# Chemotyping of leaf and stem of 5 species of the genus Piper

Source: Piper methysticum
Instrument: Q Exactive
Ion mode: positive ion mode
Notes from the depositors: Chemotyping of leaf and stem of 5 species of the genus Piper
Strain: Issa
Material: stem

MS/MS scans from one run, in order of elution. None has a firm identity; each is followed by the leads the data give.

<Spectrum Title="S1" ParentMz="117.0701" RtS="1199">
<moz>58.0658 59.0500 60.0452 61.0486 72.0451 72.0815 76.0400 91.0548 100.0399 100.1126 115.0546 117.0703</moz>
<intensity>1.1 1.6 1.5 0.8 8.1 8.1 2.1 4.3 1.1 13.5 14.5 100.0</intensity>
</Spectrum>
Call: The ion is C9H9+. Possibly formed in the source.

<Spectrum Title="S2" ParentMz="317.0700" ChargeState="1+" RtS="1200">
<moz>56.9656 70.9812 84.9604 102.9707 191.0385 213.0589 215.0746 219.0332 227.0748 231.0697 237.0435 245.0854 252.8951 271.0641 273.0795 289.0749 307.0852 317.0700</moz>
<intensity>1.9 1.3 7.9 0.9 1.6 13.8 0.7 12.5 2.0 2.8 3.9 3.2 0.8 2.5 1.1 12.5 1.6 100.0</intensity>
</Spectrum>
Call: Reads as calcium adduct ion (CaC15H17O5+). Estimated probability 0.84.

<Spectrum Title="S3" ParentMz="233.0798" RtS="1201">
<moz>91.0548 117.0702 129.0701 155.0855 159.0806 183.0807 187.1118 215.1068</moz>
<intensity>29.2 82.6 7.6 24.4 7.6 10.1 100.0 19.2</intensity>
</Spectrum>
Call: Tentative composition C11H14NaO4+. Much of the strong signal is not assigned to this ion.

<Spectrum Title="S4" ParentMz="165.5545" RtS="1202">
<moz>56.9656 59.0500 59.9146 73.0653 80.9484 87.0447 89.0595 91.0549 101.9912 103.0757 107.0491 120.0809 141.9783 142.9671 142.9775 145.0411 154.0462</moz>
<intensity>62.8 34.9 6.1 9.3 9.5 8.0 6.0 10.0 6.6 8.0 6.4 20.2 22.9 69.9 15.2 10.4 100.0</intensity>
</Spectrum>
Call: Unassigned.

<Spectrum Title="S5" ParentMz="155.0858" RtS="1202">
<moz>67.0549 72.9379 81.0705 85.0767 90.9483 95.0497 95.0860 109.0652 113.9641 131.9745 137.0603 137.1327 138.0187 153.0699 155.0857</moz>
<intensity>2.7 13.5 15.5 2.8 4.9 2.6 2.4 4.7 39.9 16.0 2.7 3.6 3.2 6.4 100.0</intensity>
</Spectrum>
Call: The ion is C12H11+. Possibly formed in the source.

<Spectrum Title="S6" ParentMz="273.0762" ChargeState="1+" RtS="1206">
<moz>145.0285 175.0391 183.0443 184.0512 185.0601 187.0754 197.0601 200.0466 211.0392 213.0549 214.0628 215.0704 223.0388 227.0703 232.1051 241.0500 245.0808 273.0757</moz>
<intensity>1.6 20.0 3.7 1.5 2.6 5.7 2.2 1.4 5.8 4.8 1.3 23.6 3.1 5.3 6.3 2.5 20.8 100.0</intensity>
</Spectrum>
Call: [M+H]+ of C15H12O5; a weak lead is COc1cc(C=Cc2ccc3c(c2)OCO3)oc(=O)c1 or something close to it. Likely class: Kavalactones. Estimated probability 0.52.
Annotated peaks: 273.0757 = C15H13O5+ (precursor); 245.0808 = C14H13O4+; 241.0500 = C14H9O4+; 227.0703 = C14H11O3+; 215.0704 = C13H11O3+; 213.0549 = C13H9O3+; 211.0392 = C13H7O3+; 197.0601 = C13H9O2+; 187.0754 = C12H11O2+; 185.0601 = C12H9O2+; 183.0443 = C12H7O2+; 175.0391 = C10H7O3+; 145.0285 = C9H5O2+
Chance of each structure for C15H12O5 [M+H]+: 33% COc1cc(C=Cc2ccc3c(c2)OCO3)oc(=O)c1; 67% none of these

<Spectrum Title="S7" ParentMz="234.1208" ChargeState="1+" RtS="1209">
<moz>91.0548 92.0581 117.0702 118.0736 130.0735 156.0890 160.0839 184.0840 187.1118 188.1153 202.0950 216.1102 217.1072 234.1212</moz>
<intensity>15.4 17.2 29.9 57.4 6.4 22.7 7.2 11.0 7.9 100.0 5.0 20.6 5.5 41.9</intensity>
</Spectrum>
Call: The ion is C14H17O3+. What was isolated is the M+1 isotope of that ion.

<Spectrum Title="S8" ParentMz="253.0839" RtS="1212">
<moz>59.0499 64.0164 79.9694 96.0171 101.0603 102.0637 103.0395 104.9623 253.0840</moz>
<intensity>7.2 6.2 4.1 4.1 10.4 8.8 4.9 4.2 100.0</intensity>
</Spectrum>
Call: [M+Na]+ of C14H14O3; best candidate, uncertain: Kawain, COC1=CC(=O)OC(C=Cc2ccccc2)C1. Likely class: Kavalactones. Another ion of the same compound would help confirm this. Estimated probability 0.52.
Annotated peaks: 253.0840 = C14H14NaO3+ (precursor); 103.0395 = C4H7O3+; 101.0603 = C5H9O2+; 59.0499 = C3H7O+

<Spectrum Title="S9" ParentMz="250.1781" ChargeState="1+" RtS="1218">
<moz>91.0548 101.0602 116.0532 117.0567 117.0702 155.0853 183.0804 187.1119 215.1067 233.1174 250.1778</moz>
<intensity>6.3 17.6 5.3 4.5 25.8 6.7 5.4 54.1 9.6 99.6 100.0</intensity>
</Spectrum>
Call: The ion is C13H25NNaO2+. Another ion of the same compound would help confirm this. Much of the strong signal is not assigned to this ion.

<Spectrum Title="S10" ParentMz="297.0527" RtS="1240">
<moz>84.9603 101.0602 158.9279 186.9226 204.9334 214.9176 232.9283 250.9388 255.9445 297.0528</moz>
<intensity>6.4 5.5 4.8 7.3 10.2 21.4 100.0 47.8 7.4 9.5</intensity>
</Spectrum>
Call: The ion is C15H14KO4+. Another ion of the same compound would help confirm this. Much of the strong signal is not assigned to this ion.

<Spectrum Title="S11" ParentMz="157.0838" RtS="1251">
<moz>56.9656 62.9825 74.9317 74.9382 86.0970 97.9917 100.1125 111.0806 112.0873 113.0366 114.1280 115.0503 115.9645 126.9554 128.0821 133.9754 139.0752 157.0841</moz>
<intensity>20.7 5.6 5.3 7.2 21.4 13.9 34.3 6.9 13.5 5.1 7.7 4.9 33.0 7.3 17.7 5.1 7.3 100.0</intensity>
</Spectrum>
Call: Small ions: 128.0821 C5H10N3O+, 115.0503 C4H7N2O2+, 112.0873 C5H10N3+.

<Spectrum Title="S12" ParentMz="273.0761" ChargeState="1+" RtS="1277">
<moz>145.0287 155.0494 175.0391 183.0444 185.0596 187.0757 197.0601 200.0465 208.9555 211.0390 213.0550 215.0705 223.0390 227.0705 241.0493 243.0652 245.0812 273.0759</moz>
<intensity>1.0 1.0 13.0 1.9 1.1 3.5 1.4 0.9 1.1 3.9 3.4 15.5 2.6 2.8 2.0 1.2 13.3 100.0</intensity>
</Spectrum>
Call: [M+H]+ of C15H12O5; a weak lead is COc1cc(C=Cc2ccc3c(c2)OCO3)oc(=O)c1 or something close to it. Likely class: Kavalactones. Estimated probability 0.52.
Annotated peaks: 273.0759 = C15H13O5+ (precursor); 245.0812 = C14H13O4+; 243.0652 = C14H11O4+; 241.0493 = C14H9O4+; 227.0705 = C14H11O3+; 215.0705 = C13H11O3+; 213.0550 = C13H9O3+; 211.0390 = C13H7O3+; 197.0601 = C13H9O2+; 187.0757 = C12H11O2+; 185.0596 = C12H9O2+; 183.0444 = C12H7O2+; 175.0391 = C10H7O3+; 155.0494 = C11H7O+; 145.0287 = C9H5O2+
Chance of each structure for C15H12O5 [M+H]+: 42% COc1cc(C=Cc2ccc3c(c2)OCO3)oc(=O)c1; 58% none of these

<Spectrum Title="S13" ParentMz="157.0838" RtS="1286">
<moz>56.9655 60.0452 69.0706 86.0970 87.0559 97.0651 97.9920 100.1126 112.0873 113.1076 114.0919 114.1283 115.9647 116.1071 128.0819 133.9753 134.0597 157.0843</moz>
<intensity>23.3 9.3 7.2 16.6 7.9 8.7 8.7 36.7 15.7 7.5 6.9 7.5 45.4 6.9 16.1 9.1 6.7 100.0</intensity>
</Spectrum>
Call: Small ions: 128.0819 C5H10N3O+, 112.0873 C5H10N3+.

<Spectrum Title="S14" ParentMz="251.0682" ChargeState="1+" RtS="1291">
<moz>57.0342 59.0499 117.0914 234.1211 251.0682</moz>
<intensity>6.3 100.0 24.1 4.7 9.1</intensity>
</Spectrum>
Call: [M+Na]+ of C14H12O3, probably Desmethoxyyangonin, COc1cc(C=Cc2ccccc2)oc(=O)c1. Likely class: Kavalactones. Another ion of the same compound would help confirm this. Estimated probability 0.80.
Annotated peaks: 251.0682 = C14H12NaO3+ (precursor); 59.0499 = C3H7O+; 57.0342 = C3H5O+

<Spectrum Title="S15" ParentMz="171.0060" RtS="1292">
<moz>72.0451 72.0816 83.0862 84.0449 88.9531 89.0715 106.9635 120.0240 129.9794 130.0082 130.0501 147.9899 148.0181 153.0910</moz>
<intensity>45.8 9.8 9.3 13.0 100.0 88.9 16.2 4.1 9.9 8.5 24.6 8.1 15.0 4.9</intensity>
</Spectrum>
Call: Not annotated.
